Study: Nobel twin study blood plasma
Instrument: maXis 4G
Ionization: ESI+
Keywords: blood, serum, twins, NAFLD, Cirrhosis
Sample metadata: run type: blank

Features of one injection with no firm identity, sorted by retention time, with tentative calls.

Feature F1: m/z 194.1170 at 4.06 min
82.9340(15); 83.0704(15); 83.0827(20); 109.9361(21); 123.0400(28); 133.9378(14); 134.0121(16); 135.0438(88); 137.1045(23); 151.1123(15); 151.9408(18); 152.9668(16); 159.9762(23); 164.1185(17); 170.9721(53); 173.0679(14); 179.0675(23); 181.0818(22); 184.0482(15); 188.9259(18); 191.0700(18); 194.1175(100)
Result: Tentative composition C11H16NO2+. Some main peaks are unassigned, so the spectrum may be mixed.

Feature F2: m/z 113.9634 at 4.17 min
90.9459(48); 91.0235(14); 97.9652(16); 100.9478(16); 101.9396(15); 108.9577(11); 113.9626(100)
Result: Reads as inorganic or metal-containing ion.

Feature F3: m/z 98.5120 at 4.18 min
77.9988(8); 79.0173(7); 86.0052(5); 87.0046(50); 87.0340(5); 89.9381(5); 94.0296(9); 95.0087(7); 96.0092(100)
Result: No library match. No formula scored well.

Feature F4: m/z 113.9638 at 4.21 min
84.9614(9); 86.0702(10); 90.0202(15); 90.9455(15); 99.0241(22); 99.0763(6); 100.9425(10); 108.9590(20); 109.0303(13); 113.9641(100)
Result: Likely iron adduct ion: FeC2H4NO+. This scan alone may not settle the call.

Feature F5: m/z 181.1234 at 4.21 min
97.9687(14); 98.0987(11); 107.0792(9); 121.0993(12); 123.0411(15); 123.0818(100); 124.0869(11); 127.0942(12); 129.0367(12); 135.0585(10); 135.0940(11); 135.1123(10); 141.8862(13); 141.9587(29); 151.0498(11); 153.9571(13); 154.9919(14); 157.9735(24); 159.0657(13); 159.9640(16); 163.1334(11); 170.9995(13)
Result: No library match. No formula scored well.

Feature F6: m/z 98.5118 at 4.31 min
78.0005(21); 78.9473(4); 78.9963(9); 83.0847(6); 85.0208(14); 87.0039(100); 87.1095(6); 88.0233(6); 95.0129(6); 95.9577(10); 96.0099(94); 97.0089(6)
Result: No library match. No formula scored well.

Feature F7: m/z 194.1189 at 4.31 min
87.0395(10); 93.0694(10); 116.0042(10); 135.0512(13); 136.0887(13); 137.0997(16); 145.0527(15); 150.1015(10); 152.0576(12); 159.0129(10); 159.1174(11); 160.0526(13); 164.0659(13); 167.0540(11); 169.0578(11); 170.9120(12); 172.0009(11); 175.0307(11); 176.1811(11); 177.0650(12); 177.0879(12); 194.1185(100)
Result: Reads as inorganic or metal-containing ion. This scan alone may not settle the call.

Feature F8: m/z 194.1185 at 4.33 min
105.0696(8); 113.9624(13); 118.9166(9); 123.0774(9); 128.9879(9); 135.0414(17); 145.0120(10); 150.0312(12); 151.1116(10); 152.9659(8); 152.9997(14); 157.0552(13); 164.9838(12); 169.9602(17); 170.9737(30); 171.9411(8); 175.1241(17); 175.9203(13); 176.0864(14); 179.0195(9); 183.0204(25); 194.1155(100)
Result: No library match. No formula scored well. Neutral losses: HNCO to 151.1116. By mass alone: 105.0696 C8H9+.

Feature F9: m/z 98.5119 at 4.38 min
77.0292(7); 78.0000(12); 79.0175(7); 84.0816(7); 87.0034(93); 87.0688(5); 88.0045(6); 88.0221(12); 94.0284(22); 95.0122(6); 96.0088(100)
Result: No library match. No formula scored well.

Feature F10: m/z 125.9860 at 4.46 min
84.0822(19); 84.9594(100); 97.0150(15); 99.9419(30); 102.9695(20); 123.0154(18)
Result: Reads as inorganic or metal-containing ion.

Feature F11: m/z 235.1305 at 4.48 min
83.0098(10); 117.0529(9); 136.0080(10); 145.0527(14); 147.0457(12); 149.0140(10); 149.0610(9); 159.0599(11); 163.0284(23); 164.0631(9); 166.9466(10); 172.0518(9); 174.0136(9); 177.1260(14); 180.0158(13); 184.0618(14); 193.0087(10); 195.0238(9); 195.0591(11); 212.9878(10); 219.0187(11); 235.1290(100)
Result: Composition C12H20NaO3+; not identified further. Another ion of the same compound would help confirm this.

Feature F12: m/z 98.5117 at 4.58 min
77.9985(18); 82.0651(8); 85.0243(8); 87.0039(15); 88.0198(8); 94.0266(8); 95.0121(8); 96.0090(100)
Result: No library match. No formula scored well.

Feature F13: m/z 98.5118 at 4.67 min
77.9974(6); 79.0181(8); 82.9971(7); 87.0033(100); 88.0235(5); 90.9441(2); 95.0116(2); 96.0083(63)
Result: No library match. No formula scored well.

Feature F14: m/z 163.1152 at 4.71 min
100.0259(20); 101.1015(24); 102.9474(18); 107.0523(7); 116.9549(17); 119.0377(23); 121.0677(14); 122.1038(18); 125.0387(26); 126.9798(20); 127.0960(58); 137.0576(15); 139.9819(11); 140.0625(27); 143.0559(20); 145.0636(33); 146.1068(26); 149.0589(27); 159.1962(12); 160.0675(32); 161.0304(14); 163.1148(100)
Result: Tentative composition C8H19OS+. This scan alone may not settle the call. Some main peaks are unassigned, so the spectrum may be mixed.

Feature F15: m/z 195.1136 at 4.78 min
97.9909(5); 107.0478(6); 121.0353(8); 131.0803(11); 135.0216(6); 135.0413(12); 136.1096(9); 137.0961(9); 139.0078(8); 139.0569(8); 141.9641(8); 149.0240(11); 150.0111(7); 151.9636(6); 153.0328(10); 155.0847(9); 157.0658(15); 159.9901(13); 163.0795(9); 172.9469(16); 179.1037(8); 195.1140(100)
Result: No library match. No formula scored well. By mass alone: 137.0961 C9H13O+.

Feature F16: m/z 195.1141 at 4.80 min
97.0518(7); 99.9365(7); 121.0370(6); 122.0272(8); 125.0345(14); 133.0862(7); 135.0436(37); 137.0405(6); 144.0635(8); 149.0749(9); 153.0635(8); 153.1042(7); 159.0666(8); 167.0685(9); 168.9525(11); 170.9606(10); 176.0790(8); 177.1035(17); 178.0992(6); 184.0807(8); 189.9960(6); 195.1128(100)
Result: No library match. No formula scored well. Neutral losses: H2O to 177.1035, C2H2O to 153.1042. By mass alone: 125.0345 C5H5N2O2+.

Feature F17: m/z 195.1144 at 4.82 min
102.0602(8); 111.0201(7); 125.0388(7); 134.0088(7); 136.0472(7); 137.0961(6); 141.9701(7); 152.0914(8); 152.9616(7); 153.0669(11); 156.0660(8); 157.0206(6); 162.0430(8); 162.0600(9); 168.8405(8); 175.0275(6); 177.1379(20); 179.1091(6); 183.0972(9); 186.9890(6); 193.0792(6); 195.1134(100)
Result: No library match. No formula scored well. Neutral losses: C3H6 to 153.0669. By mass alone: 137.0961 C9H13O+.

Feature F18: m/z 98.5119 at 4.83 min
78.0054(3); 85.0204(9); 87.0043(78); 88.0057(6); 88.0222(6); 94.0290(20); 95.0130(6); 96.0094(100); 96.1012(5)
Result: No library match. No formula scored well.

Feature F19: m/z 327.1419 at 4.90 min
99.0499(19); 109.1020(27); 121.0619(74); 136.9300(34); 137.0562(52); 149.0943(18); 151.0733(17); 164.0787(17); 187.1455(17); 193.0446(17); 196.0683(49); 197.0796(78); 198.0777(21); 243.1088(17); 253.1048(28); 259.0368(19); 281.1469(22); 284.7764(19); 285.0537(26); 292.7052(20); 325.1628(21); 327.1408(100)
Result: Tentative composition C14H24NaO7+. The call may need more than this one scan. Some main peaks are unassigned, so the spectrum may be mixed.

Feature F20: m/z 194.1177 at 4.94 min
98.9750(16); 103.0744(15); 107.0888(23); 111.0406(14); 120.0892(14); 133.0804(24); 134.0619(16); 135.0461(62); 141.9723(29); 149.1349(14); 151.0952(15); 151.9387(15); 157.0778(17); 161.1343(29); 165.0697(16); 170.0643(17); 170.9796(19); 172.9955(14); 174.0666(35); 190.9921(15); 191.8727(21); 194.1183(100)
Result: Tentative composition C11H16NO2+. Some main peaks are unassigned, so the spectrum may be mixed.

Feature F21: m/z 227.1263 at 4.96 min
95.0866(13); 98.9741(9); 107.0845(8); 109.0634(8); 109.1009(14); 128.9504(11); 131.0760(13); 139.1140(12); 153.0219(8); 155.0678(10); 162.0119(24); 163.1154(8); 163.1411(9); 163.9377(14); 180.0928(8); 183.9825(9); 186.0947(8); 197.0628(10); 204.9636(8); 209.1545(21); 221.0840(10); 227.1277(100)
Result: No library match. No formula scored well. By mass alone: 109.1009 C8H13+.

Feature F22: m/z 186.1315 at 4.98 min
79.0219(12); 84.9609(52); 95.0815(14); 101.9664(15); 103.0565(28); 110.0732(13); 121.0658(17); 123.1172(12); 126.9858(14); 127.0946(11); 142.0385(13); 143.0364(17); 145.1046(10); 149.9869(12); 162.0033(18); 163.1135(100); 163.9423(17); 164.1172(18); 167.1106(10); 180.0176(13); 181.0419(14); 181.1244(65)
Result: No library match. No formula scored well. By mass alone: 123.1172 C9H15+.
